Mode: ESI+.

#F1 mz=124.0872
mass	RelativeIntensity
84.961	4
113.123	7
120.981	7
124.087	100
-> Tentative composition C6H10N3+. RT 534 s.

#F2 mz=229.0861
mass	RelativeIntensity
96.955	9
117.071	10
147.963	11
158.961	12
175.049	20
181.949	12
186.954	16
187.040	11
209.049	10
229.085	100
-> Likely formula C14H12O3 ([M+H]+, ion C14H13O3+). RT 524 s.

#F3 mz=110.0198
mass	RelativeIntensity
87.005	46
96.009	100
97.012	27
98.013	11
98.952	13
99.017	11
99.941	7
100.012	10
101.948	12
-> Reads as magnesium adduct ion (MgC2H7O2Na+). A better scan would help confirm this. RT 435 s.

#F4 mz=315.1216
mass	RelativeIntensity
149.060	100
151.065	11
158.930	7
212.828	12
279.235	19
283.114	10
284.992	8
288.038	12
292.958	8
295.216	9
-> Tentative composition C18H19O5+. A better scan would help confirm this. RT 455 s.

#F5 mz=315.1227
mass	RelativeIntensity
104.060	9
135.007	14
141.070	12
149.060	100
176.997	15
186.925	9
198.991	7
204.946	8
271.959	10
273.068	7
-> Tentative composition C18H19O5+. RT 439 s.
Chance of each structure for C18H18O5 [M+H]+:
- Diethylene glycol dibenzoate, O=C(OCCOCCOC(=O)c1ccccc1)c1ccccc1: 0.11
- something else: 0.89

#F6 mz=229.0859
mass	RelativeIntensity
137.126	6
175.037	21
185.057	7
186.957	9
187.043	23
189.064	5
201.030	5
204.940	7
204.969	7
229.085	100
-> The ion is C14H13O3+. A better scan would help confirm this. RT 457 s.

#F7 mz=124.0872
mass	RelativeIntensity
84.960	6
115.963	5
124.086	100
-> Tentative composition C6H10N3+. RT 460 s.

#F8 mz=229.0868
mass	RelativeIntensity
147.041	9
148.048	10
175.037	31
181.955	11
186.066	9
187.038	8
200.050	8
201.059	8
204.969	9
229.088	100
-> The ion is C14H13O3+. A better scan would help confirm this. RT 489 s.

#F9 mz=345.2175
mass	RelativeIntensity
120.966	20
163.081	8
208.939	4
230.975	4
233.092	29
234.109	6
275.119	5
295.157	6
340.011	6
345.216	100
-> Likely Bis(2-ethylhexyl) phosphate, CCCCC(CC)COP(=O)(O)OCC(CC)CCCC (C16H35O4P, [M+Na]+). RT 468 s.

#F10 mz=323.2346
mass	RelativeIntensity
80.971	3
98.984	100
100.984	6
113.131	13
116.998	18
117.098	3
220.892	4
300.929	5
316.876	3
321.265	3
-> Likely formula C16H35O4P ([M+H]+, ion C16H36O4P+). Likely class: Organic phosphoric acids and derivatives. A better scan would help confirm this. RT 465 s.
Chance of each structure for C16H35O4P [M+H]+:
- Bis(2-ethylhexyl) phosphate, CCCCC(CC)COP(=O)(O)OCC(CC)CCCC: 0.27
- something else: 0.73

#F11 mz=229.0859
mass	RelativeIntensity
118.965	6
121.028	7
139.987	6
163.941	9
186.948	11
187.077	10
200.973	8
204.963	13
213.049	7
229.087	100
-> The ion is C14H13O3+. A better scan would help confirm this. RT 555 s.

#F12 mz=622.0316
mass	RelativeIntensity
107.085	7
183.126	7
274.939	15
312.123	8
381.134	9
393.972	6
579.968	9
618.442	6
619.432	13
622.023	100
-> No annotation. RT 504 s.

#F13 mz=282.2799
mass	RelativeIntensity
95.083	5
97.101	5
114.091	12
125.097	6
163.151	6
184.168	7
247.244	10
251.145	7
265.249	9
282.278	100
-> Fragments with one fitting formula: 114.091 C6H12NO+, 97.101 C7H13+. RT 562 s.

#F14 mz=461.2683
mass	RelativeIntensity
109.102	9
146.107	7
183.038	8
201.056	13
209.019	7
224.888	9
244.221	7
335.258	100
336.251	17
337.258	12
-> Tentative composition C23H42O7P+. A better scan would help confirm this. RT 450 s.
Chance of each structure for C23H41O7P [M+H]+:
- CCC=CCC=CCC=CCCCCCCCC(=O)OCC(O)COP(=O)(O)OCC: 0.28
- CCCCCC=CCC=CCC=CCCCCC(=O)OCC(O)COP(=O)(O)OCC: 0.18
- something else: 0.54

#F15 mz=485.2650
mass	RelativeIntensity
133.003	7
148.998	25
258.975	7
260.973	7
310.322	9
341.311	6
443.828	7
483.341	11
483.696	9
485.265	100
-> Tentative composition C23H43NaO7P+. A better scan would help confirm this. RT 487 s.

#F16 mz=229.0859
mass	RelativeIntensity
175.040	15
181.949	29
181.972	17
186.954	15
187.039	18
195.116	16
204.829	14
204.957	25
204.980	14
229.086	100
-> The ion is C14H13O3+. A better scan would help confirm this. RT 556 s.

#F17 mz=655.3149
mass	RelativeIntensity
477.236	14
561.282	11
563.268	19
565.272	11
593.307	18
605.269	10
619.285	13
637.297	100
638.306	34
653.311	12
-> Fragments: 565.272 C35H37N2O5+, 477.236 C23H33N4O7+. Tentative composition C37H43N4O7+. RT 544 s.

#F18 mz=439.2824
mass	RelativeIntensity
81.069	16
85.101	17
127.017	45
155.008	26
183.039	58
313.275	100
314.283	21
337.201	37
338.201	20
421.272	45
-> Likely formula C21H43O7P ([M+H]+, ion C21H44O7P+). RT 525 s.

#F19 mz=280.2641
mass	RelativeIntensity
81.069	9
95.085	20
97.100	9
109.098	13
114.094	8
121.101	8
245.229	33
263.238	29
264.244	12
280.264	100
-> The ion is C18H34NO+. RT 522 s.

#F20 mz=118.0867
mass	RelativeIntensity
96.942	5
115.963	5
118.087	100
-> The ion is C5H12NO2+. A better scan would help confirm this. RT 521 s.

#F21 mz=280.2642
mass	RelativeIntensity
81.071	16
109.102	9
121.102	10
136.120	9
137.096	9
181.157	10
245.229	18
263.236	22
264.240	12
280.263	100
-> The ion is C18H34NO+. RT 519 s.

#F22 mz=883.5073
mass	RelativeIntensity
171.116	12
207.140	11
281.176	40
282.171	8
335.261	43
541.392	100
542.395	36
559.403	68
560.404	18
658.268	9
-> The ion is C46H75O16+. A better scan would help confirm this. RT 509 s.

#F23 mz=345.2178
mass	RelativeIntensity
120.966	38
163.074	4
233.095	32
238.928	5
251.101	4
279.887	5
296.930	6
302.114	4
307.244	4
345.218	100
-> Tentative composition C16H35NaO4P+. A better scan would help confirm this. RT 467 s.

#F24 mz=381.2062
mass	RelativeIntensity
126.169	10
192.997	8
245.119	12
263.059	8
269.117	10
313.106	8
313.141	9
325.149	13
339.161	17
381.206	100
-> Assigned ions: 339.161 C21H23O4+, 269.117 C17H17O3+, 245.119 C15H17O3+. Tentative composition C24H29O4+. RT 533 s.

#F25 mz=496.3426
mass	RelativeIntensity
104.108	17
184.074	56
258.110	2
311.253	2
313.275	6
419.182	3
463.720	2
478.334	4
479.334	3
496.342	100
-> The ion is C24H51NO7P+. A better scan would help confirm this. RT 439 s.

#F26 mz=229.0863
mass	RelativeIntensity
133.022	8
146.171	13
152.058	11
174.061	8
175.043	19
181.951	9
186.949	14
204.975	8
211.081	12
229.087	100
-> Likely formula C14H12O3 ([M+H]+, ion C14H13O3+). RT 488 s.

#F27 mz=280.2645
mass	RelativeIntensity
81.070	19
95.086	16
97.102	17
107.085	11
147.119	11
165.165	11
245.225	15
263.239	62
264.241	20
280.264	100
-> Main product ions: 107.085 C8H11+, 97.102 C7H13+, 95.086 C7H11+, 81.070 C6H9+. The ion is C18H34NO+. RT 520 s.

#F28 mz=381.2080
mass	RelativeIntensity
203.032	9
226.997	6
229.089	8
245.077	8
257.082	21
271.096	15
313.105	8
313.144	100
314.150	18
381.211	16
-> Tentative composition C24H29O4+. A better scan would help confirm this. RT 559 s.
Chance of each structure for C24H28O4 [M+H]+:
- Ponfolin, C=CC(C)(C)Oc1c2c(c(C(C)(C)C=C)c3oc(=O)ccc13)OC(C)(C)C=C2: 0.12
- something else: 0.88

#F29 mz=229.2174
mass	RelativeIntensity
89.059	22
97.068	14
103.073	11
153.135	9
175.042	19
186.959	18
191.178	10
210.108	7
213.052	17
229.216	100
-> Tentative composition C14H29O2+. A better scan would help confirm this. RT 540 s.

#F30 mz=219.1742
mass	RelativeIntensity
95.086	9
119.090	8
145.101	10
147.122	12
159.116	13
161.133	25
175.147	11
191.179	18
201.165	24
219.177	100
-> Precursor loses CO to 191.179. Fragments with one fitting formula: 161.133 C12H17+, 145.101 C11H13+, 95.086 C7H11+. RT 491 s.

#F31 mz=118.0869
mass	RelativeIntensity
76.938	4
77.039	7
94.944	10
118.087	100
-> Tentative composition C5H12NO2+. A better scan would help confirm this. RT 530 s.

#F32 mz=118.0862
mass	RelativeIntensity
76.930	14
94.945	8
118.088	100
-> Tentative composition C5H12NO2+. RT 511 s.

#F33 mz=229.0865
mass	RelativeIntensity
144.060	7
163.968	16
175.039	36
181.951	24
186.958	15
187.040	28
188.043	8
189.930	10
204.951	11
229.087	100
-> Fragment formulas: 187.040 C11H7O3+, 175.039 C10H7O3+. The ion is C14H13O3+. RT 491 s.

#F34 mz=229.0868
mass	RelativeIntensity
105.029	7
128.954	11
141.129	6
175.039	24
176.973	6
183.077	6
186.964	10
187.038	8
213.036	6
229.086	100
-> The ion is C14H13O3+. A better scan would help confirm this. RT 523 s.

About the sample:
Sample origin: Citrus sinensis
MS platform: maXis 4G
Preparation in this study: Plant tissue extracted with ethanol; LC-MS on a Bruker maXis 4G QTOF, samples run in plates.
Hlb disease rating: 2
Health: Survivor
Material: Leaf
Strain: Ruby Red
Genotype: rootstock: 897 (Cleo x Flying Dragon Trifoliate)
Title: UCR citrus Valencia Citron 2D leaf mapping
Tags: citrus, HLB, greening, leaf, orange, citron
